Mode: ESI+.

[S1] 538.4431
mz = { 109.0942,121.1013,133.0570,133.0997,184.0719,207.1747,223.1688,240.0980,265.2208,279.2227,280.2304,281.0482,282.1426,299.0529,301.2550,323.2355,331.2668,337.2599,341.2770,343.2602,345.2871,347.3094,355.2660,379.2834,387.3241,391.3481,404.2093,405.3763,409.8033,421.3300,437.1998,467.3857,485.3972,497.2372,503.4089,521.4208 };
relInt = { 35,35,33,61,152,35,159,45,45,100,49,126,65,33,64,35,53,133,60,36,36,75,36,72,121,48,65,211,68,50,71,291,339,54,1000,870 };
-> Ion C32H60NO5+, likely [M+NH4]+ of C32H56O5; structure open. Estimated probability 0.83. Elutes at 132 s.
Possible structures for C32H56O5 [M+NH4]+ (probability): 0.06 CC(CCC(=O)OCCCCCCCCO)C1CCC2C3CC(O)C4CC(O)CCC4(C)C3CCC12C | 0.05 CCCCCCCCOC(=O)CCC(C)C1CCC2C3C(O)CC4CC(O)CCC4(C)C3CC(O)C12C | 0.89 none of these
Peak formulas, by exact mass: 184.0719 = C9H12O4+• | 223.1688 = C14H23O2+ | 337.2599 = C20H35NO3+• | 379.2834 = C23H39O4+ | 421.3300 = C26H45O4+ | 467.3857 = C32H51O2+ (loss of H9NO3) | 485.3972 = C32H53O3+ (loss of 2 H2O + NH3) | 503.4089 = C32H55O4+ (loss of H2O + NH3) | 521.4208 = C32H57O5+ (loss of NH3)

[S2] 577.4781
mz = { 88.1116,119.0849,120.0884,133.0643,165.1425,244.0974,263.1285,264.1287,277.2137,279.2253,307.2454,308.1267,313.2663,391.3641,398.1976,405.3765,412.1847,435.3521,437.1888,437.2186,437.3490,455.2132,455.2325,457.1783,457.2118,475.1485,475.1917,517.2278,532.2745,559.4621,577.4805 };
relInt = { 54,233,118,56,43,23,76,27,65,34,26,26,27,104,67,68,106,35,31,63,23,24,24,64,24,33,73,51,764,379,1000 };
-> Ion formula probably C36H65O5+. This scan alone may not settle the call. Elutes at 135 s.

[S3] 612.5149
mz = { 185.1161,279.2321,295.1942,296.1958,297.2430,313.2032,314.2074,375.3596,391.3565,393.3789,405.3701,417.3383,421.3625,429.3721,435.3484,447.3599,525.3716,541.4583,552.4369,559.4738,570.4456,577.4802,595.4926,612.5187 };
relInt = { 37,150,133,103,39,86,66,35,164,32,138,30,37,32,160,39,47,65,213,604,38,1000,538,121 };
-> Ion C36H70NO6+, likely [M+NH4]+ of C36H66O6; structure open. Estimated probability 0.84. Elutes at 135 s.
Peak formulas, by exact mass: 279.2321 = C18H31O2+ | 391.3565 = C26H47O2+ | 405.3701 = C27H49O2+ | 541.4583 = C36H61O3+ (loss of H9NO3) | 552.4369 = C33H60O6+• | 559.4738 = C36H63O4+ (loss of 2 H2O + NH3) | 577.4802 = C36H65O5+ (loss of H2O + NH3) | 595.4926 = C36H67O6+ (loss of NH3) | 612.5187 = C36H70NO6+ precursor

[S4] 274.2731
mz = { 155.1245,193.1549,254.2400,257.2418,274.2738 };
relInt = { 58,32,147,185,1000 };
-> Composition C16H36NO2+; not identified further. Elutes at 136 s.

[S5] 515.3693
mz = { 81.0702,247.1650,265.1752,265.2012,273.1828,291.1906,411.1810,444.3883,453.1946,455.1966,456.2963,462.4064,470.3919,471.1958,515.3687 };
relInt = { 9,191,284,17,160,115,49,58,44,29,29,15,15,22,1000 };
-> Ion formula probably C30H52NaO5+. This scan alone may not settle the call. Elutes at 137 s.

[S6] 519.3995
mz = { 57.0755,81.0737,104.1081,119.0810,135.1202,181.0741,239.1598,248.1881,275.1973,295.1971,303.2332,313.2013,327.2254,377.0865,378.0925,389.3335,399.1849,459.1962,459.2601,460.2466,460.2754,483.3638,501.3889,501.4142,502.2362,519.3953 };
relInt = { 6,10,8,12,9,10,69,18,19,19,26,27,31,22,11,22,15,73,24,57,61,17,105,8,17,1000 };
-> Small ions: 119.0810 C4H11N2O2+, 104.1081 C5H14NO+. No formula scored well. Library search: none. Elutes at 137 s.

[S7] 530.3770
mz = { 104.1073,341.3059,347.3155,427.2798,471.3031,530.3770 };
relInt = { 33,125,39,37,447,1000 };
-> Small ions: 104.1073 C5H14NO+. Ranked ion formulas (unconfirmed): C27H52N3O7+ (score 0.14, explains 92%). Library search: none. Elutes at 137 s.

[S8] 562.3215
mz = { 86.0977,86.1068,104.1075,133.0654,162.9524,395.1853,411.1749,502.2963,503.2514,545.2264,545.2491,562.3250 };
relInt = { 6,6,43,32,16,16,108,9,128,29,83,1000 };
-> Mass differences fit C3H9N to 503.2514. Small ions: 104.1075 C5H14NO+. Commonly read as 104.1075 (choline), though other structures fit. No formula scored well. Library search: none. Elutes at 138 s.

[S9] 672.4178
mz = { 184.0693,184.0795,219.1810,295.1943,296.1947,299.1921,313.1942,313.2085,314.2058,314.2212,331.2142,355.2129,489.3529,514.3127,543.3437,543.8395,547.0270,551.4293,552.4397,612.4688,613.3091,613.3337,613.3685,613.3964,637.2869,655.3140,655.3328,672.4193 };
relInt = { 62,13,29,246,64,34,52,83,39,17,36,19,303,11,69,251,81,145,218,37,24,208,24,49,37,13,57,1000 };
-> Ion formula probably C33H64NNaO9P+. This scan alone may not settle the call. Estimated probability 0.70. Elutes at 138 s.
Peak formulas, by exact mass: 295.1943 = C20H25NO+• | 355.2129 = C19H31O6+ | 551.4293 = C31H60NaO6+ | 552.4397 = C29H63NO6P+ | 672.4193 = C33H64NNaO9P+ precursor

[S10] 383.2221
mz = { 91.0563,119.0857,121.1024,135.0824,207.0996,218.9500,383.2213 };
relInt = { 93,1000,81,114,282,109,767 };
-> Small ions: 121.1024 C9H13+, 119.0857 C9H11+. No formula scored well. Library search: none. Elutes at 139 s.

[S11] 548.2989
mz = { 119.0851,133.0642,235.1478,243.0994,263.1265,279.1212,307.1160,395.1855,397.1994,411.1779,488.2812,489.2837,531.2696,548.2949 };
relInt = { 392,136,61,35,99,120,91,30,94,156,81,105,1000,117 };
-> Ion C33H42NO6+, likely [M+NH4]+ of C33H38O6; structure open. Elutes at 140 s.

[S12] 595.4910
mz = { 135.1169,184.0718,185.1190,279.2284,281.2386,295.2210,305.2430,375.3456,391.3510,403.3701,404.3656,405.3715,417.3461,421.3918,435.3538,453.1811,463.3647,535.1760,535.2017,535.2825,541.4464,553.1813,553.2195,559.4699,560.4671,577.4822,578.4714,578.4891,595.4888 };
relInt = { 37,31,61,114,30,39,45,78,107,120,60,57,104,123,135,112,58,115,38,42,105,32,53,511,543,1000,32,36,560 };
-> Ion C36H67O6+, likely [M+H]+ of C36H66O6; structure open. This scan alone may not settle the call. Estimated probability 0.72. Elutes at 140 s.
Peak formulas, by exact mass: 375.3456 = C22H47O4+ | 405.3715 = C27H49O2+ | 541.4464 = C32H61O6+ (loss of C4H6) | 559.4699 = C36H63O4+ (loss of 2 H2O) | 577.4822 = C36H65O5+ (loss of H2O) | 595.4888 = C36H67O6+ precursor

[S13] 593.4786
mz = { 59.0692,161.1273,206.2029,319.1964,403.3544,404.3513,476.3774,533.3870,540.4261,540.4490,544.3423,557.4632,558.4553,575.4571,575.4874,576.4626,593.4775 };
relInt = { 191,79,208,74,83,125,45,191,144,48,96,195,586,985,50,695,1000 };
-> Ion formula probably C36H65O6+. This scan alone may not settle the call. Elutes at 143 s.

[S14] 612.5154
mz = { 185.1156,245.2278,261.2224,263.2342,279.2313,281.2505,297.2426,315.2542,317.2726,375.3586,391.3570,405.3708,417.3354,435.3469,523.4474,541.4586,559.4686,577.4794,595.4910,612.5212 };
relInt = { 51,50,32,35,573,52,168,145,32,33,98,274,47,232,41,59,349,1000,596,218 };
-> Ion C36H70NO6+, likely [M+NH4]+ of C36H66O6; structure open. Estimated probability 0.85. Elutes at 156 s.
Peak formulas, by exact mass: 245.2278 = C18H29+ | 279.2313 = C18H31O2+ | 297.2426 = C18H33O3+ | 315.2542 = C18H35O4+ | 391.3570 = C26H47O2+ | 405.3708 = C27H49O2+ | 523.4474 = C36H59O2+ (loss of H11NO4) | 541.4586 = C36H61O3+ (loss of H9NO3) | 559.4686 = C36H63O4+ (loss of 2 H2O + NH3) | 577.4794 = C36H65O5+ (loss of H2O + NH3) | 595.4910 = C36H67O6+ (loss of NH3) | 612.5212 = C36H70NO6+ precursor

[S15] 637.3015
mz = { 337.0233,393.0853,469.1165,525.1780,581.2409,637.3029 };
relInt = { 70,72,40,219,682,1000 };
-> Ion formula probably C33H51O8P2+. Another ion of the same compound would help confirm this. Estimated probability 0.76. Elutes at 156 s.
Peak formulas, by exact mass: 337.0233 = C11H15O8P2+ | 393.0853 = C15H23O8P2+ | 469.1165 = C21H27O8P2+ | 525.1780 = C25H35O8P2+ | 581.2409 = C29H43O8P2+ (loss of C4H8) | 637.3029 = C33H51O8P2+ precursor

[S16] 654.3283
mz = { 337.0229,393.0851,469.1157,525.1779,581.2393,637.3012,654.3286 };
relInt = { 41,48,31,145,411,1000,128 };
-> [M+NH4]+ of C33H50O8P2; best candidate, uncertain: CC(C)(C)c1ccc(OP2(=O)OCC3(CO2)COP(=O)(Oc2ccc(C(C)(C)C)cc2C(C)(C)C)OC3)c(C(C)(C)C)c1. Estimated probability 0.63. Elutes at 156 s.
Possible structures for C33H50O8P2 [M+NH4]+ (probability): 0.63 CC(C)(C)c1ccc(OP2(=O)OCC3(CO2)COP(=O)(Oc2ccc(C(C)(C)C)cc2C(C)(C)C)OC3)c(C(C)(C)C)c1 | 0.37 none of these
Peak formulas, by exact mass: 337.0229 = C11H15O8P2+ | 393.0851 = C15H23O8P2+ | 525.1779 = C25H35O8P2+ | 581.2393 = C29H43O8P2+ (loss of C4H11N) | 637.3012 = C33H51O8P2+ (loss of NH3) | 654.3286 = C33H54NO8P2+ precursor

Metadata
Source: Homo sapiens
Material: plasma
Clinical group: control
Dataset: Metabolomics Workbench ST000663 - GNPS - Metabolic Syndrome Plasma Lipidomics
